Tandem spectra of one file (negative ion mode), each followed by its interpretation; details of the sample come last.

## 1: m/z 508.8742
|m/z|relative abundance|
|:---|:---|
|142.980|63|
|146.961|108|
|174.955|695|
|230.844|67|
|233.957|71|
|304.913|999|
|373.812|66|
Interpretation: Likely inorganic or metal-containing ion. The spectrum may be mixed. Retention time: 7.6 min. Collision energy 35.

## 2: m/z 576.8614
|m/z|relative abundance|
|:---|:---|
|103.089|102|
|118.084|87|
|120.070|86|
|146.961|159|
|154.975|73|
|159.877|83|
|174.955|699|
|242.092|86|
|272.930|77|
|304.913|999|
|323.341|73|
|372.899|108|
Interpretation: Likely inorganic or metal-containing ion. Retention time: 7.6 min. Collision energy 35.

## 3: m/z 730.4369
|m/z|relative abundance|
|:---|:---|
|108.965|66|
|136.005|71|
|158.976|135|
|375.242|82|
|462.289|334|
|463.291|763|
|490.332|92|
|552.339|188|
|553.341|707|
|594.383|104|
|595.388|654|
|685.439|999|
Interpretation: Candidate ion formulas, none certain: C37H64NO13- (score 0.51, explains 90%). Assuming C37H64NO13-: peaks explained: 595.388 C33H55O9-, 553.341 C30H49O9-, 552.339 C26H50NO11-, 490.332 C25H48NO8-, 463.291 C23H43O9-, 462.289 C26H40NO6-. Retention time: 7.6 min. Collision energy 35.

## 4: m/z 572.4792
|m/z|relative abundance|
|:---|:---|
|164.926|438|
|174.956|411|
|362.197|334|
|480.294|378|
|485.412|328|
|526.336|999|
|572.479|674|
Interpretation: Best ion formula, uncertain: C34H67ClNO3-. This ion alone may not settle the call. Some main peaks are unassigned, so the spectrum may be mixed. Retention time: 7.6 min. Collision energy 35.

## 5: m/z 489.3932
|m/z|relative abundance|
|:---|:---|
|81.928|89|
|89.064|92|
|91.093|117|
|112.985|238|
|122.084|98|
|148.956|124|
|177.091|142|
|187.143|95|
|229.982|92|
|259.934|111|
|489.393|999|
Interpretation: Best ion formula, uncertain: C31H53O4-. This scan alone may not settle the call. Retention time: 7.5 min. Collision energy 35.

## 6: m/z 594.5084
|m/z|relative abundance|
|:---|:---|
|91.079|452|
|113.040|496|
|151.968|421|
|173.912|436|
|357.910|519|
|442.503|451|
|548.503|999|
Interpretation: Best ion formula, uncertain: C36H68NO5-. Retention time: 7.5 min. Collision energy 35.

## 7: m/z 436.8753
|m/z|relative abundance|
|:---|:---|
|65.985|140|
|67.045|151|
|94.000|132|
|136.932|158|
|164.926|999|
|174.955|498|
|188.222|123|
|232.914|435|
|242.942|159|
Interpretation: Likely inorganic or metal-containing ion. Retention time: 7.5 min. Collision energy 35.

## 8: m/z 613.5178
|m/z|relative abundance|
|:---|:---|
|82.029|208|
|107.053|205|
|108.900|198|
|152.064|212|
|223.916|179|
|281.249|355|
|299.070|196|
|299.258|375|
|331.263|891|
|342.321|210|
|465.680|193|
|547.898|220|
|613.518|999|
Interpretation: Likely formula C40H70O4 ([M-H]-, ion C40H69O4-). Retention time: 7.5 min. Collision energy 35.

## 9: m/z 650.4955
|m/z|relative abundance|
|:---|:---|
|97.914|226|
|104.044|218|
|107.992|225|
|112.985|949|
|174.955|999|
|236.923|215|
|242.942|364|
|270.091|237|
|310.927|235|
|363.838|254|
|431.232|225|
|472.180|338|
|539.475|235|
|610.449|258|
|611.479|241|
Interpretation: Best ion formula, uncertain: C36H69NNaO7-. This ion alone may not settle the call. Some main peaks are unassigned, so the spectrum may be mixed. The spectrum may be mixed. Retention time: 7.6 min. Collision energy 35.

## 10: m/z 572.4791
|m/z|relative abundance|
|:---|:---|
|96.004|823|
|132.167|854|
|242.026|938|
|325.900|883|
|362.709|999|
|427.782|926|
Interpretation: Best ion formula, uncertain: C34H67ClNO3-. This ion alone may not settle the call. Some main peaks are unassigned, so the spectrum may be mixed. Retention time: 7.6 min. Collision energy 35.

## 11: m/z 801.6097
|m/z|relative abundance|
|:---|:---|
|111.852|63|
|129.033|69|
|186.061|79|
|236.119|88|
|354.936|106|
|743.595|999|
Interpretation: A weak lead: PE-Cer 40:2;O2, C42H83N2O6P, [M+CH3COO]-. This scan alone may not settle the call. Retention time: 7.5 min. Collision energy 35.
Fragment ions: 743.595 C43H84O7P- (CH2N2O lost)

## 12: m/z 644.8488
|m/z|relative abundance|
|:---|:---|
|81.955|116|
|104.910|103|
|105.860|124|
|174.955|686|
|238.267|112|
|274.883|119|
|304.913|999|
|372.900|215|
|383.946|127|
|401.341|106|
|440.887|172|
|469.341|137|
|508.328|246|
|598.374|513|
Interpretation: Likely inorganic or metal-containing ion. Retention time: 7.5 min. Collision energy 35.

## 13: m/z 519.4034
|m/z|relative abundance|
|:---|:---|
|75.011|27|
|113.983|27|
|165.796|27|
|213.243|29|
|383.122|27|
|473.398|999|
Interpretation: Best ion formula, uncertain: C32H55O5-. Retention time: 7.6 min. Collision energy 35.
Fragment ions: 473.398 C31H53O3- (CH2O2 lost)

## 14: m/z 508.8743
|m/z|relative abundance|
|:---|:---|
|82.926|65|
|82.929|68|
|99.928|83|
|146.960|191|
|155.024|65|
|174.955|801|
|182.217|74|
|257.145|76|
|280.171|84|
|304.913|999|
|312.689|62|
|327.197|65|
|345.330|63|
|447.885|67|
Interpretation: Likely inorganic or metal-containing ion. The spectrum may be mixed. Retention time: 7.5 min. Collision energy 35.

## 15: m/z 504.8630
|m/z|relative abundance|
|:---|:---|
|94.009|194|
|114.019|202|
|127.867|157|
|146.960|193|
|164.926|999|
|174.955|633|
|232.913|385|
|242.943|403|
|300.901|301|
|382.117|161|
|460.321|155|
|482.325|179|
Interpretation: Likely inorganic or metal-containing ion. Retention time: 7.6 min. Collision energy 35.

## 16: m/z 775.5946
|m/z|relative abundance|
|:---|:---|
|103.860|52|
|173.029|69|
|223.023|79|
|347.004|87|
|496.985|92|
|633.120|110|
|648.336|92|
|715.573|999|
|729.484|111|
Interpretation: A weak lead: PE-Cer 38:1;O2, C40H81N2O6P, [M+CH3COO]-. Retention time: 7.6 min. Collision energy 35.
Fragment ions: 715.573 C40H80N2O6P- (C2H4O2 lost)

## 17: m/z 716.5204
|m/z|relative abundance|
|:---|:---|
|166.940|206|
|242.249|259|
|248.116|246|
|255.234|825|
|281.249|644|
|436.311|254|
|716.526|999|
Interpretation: Probably PE 34:1, C39H76NO8P, as [M-H]-. Retention time: 7.6 min. Collision energy 35.
Fragment ions: 716.526 C39H75NO8P- (precursor); 281.249 C18H33O2-; 255.234 C16H31O2-; 242.249 C15H32NO-; 166.940 C2O7P-

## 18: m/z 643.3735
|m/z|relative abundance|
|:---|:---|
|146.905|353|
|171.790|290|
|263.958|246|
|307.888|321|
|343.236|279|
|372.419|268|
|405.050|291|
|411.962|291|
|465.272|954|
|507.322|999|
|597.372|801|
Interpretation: Candidate ion formulas, none certain: C39H51N2O6- (score 0.24, explains 47%). Retention time: 7.5 min. Collision energy 35.

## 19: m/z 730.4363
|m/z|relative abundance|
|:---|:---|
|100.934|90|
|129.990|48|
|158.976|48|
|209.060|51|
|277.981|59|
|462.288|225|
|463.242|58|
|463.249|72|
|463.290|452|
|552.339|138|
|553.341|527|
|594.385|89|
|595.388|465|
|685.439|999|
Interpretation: Candidate ion formulas, none certain: C37H64NO13- (score 0.25, explains 91%). Retention time: 7.6 min. Collision energy 35.

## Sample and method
Sample origin: Homo sapiens
MS platform: Obitrap ID-X Tribrid
Method: HILIC, negative ESI, metabolomics
Material: tibial bone
Clinical group: deceased body donor
Time: 790 days post-mortem
Decomposition stage: Skeletonised
Title: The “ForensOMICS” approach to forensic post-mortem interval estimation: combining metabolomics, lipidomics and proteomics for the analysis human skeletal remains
